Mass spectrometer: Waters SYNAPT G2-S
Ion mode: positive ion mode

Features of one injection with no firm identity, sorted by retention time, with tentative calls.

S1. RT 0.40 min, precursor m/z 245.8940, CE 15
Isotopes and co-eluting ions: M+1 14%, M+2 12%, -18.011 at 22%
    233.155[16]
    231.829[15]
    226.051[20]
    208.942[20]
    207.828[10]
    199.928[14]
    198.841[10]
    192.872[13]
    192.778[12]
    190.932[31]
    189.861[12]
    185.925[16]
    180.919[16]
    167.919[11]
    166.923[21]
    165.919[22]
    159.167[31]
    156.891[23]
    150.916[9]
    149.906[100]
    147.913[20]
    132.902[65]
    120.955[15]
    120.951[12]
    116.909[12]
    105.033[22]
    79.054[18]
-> Likely inorganic or metal-containing ion. This scan alone may not settle the call.

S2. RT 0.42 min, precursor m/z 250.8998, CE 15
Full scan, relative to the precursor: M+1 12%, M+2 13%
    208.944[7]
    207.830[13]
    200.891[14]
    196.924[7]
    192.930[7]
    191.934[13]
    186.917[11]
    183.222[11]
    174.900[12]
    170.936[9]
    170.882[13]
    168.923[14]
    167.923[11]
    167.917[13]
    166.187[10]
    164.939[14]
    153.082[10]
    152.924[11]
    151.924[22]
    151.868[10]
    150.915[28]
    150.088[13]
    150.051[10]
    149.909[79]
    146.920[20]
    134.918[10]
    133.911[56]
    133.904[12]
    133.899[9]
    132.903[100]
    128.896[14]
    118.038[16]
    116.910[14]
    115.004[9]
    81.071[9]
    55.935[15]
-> Likely inorganic or metal-containing ion. This scan alone may not settle the call.

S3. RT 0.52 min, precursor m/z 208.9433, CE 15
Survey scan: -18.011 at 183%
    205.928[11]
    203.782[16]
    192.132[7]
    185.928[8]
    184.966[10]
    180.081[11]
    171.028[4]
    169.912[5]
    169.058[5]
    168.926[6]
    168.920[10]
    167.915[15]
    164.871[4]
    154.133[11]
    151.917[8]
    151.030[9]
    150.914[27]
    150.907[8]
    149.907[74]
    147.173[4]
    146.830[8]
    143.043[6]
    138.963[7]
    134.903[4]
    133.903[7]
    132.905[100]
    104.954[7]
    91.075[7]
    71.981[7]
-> Likely inorganic or metal-containing ion.

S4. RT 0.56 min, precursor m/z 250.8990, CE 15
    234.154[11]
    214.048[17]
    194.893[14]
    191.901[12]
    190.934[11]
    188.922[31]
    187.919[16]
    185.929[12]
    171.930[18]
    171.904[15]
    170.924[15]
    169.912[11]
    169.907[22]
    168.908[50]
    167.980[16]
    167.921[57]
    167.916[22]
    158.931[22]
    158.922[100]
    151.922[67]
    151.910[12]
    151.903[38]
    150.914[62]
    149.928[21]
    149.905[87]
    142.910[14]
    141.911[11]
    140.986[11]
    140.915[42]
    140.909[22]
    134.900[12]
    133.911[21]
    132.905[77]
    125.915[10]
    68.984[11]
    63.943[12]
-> Likely inorganic or metal-containing ion. This scan alone may not settle the call.

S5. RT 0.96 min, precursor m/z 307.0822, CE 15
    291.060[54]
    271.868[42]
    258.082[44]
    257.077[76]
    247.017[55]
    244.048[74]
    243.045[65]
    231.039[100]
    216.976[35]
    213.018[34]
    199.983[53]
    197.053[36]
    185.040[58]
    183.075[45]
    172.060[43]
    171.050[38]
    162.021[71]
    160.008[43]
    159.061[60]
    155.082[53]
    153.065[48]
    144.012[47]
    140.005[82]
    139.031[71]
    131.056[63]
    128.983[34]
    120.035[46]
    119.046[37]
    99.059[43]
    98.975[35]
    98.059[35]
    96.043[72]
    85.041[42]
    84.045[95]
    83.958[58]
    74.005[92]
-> Likely multiply charged ion. This ion alone may not settle the call.

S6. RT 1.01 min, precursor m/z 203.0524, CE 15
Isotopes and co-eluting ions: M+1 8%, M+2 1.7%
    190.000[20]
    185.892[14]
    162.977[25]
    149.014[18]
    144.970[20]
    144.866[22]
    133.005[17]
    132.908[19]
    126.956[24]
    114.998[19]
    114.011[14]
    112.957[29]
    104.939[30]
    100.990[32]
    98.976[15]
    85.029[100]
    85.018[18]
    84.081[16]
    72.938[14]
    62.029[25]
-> Formula: undetermined. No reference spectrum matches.

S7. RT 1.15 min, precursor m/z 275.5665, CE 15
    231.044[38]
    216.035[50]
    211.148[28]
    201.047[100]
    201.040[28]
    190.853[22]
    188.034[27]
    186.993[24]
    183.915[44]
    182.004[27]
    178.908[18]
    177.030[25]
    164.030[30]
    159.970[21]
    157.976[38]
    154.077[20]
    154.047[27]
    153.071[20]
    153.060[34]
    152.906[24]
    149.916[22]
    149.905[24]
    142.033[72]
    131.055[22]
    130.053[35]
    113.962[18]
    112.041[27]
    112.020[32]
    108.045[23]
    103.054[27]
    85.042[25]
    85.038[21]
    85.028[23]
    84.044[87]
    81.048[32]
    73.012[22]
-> Likely multiply charged ion. This ion alone may not settle the call.

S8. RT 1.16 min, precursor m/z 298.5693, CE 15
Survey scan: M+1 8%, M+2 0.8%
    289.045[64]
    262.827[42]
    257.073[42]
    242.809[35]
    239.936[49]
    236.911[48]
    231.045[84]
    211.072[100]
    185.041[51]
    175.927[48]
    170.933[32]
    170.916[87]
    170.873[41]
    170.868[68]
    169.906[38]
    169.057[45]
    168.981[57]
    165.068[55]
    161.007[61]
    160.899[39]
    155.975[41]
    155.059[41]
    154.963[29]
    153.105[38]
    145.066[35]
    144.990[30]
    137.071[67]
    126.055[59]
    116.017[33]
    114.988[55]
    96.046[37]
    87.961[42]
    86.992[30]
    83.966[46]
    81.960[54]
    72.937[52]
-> Likely multiply charged ion. This ion alone may not settle the call.

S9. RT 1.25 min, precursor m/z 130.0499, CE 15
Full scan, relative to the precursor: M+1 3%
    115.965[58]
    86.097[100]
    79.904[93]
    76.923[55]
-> Ion formula probably C5H8NO3+. Much of the strong signal is not assigned to this ion.

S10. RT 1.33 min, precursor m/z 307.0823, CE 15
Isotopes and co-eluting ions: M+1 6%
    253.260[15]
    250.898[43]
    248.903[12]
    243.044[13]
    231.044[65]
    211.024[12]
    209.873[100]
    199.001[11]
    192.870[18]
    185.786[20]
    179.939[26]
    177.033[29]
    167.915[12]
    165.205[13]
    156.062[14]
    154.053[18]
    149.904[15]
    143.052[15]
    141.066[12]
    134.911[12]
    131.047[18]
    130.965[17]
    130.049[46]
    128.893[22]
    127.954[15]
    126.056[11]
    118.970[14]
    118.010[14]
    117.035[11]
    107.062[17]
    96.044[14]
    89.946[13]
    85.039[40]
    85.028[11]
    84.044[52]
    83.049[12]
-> Formula: undetermined. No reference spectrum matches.

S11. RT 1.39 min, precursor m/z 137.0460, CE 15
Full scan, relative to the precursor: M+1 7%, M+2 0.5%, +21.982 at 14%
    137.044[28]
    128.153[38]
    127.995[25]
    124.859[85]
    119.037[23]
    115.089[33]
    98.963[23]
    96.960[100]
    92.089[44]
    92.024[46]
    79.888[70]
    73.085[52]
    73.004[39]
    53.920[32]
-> Ion formula C5H5N4O+; adduct and structure open. This scan alone may not settle the call. Much of the strong signal is not assigned to this ion.

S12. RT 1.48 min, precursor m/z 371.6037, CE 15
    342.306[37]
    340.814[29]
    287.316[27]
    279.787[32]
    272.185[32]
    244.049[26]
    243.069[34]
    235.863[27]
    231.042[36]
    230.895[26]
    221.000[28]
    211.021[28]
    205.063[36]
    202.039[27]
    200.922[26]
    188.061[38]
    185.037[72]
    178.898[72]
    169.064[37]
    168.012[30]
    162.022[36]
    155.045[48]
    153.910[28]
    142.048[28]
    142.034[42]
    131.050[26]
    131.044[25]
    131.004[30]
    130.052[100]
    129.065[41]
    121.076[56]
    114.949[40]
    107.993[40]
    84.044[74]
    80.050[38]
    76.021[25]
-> Likely multiply charged ion. This ion alone may not settle the call.

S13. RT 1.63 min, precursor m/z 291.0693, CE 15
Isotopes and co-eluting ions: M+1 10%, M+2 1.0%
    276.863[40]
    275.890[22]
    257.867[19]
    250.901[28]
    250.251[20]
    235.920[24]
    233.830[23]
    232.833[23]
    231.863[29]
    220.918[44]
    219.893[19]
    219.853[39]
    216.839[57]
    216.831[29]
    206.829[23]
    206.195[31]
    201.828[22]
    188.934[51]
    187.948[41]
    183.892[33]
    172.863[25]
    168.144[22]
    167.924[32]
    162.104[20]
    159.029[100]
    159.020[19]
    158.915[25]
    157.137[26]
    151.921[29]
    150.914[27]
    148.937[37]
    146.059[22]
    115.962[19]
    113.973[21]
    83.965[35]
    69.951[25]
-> Ion formula C10H12N4NaO5+; adduct and structure open. This scan alone may not settle the call. Much of the strong signal is not assigned to this ion.

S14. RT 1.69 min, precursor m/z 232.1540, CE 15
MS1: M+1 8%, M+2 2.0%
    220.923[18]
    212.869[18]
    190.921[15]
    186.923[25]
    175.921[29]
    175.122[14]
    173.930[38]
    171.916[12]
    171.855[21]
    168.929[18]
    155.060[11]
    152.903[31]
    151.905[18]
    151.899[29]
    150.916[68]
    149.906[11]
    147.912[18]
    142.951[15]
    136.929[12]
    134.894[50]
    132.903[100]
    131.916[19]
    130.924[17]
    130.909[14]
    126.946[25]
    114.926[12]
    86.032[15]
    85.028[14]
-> Ion formula probably C11H22NO4+. This scan alone may not settle the call. Much of the strong signal is not assigned to this ion.

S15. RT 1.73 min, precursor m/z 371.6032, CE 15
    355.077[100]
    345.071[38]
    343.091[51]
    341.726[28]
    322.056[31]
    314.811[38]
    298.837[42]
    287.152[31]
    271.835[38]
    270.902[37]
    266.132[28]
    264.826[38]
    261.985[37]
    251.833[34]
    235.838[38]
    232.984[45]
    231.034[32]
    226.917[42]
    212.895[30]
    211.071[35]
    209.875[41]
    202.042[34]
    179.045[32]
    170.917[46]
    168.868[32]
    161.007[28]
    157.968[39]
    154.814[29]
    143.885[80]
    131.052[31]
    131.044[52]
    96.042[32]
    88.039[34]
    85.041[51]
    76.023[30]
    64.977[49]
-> Likely multiply charged ion. This ion alone may not settle the call.
